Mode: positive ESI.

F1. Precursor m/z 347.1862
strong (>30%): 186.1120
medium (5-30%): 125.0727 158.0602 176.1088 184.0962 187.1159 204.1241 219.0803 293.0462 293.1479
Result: Unknown. tR 1.5 min.

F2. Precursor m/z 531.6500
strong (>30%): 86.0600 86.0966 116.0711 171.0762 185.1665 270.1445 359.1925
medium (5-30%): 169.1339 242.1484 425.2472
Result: Fragments with one fitting formula: 171.0762 C7H11N2O3+, 169.1339 C9H17N2O+, 116.0711 C5H10NO2+, 86.0966 C5H12N+, 86.0600 C4H8NO+. Often a marker: 86.0966 (leucine or isoleucine immonium); isomers are possible. tR 2.4 min.

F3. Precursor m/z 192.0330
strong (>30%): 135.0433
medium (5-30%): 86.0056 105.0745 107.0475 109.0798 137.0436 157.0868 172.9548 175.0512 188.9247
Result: Best ion formula, uncertain: C6H10NO4S+. A better scan would help confirm this. Some main peaks are unassigned, so the spectrum may be mixed. tR 1.6 min.

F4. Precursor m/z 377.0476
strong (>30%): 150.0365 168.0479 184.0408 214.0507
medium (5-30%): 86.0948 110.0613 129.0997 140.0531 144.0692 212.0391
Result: No confident match or formula. tR 2.0 min.

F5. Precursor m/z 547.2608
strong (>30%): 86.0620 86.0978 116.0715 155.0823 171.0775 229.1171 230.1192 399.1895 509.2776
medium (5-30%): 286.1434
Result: Fragments with one fitting formula: 116.0715 C5H10NO2+. tR 2.4 min.

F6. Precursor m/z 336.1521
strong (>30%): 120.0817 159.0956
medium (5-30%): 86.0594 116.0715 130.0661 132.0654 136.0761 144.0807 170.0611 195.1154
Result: Fragments with one fitting formula: 144.0807 C10H10N+, 136.0761 C8H10NO+, 132.0654 C5H10NO3+, 120.0817 C8H10N+, 116.0715 C5H10NO2+, 86.0594 C4H8NO+. Often a marker: 136.0761 (tyrosine immonium), 120.0817 (phenylalanine immonium); isomers are possible. tR 2.2 min.

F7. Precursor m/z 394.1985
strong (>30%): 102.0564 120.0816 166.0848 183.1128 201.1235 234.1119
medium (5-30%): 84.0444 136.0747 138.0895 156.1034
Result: Likely Glu-Val-Phe, CC(C)C(NC(=O)C(N)CCC(=O)O)C(=O)NC(Cc1ccccc1)C(=O)O or a close isomer (C19H27N3O6, [M+H]+). (p = 0.77). tR 2.5 min.
Annotated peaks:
- 234.1119 C13H16NO3+
- 201.1235 C9H17N2O3+
- 183.1128 C9H15N2O2+
- 136.0747 C8H10NO+
- 120.0816 C8H10N+
- 84.0444 C4H6NO+
Candidates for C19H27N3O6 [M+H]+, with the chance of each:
- Glu-Val-Phe, CC(C)C(NC(=O)C(N)CCC(=O)O)C(=O)NC(Cc1ccccc1)C(=O)O 0.77
- something else 0.23

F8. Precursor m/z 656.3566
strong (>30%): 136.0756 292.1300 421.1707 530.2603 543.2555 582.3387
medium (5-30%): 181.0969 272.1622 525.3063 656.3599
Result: Unknown. tR 2.5 min.

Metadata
Sample origin: Treponema denticola
MS platform: maXis
Run details: material: bacterial culture; time: 72 h anaerobic incubation; strain: Treponema denticola AL_2; extract: methanol; medium: fecal culture medium with bile salts; method: polar C18 reverse phase, positive ESI, maXis Q-ToF
Study: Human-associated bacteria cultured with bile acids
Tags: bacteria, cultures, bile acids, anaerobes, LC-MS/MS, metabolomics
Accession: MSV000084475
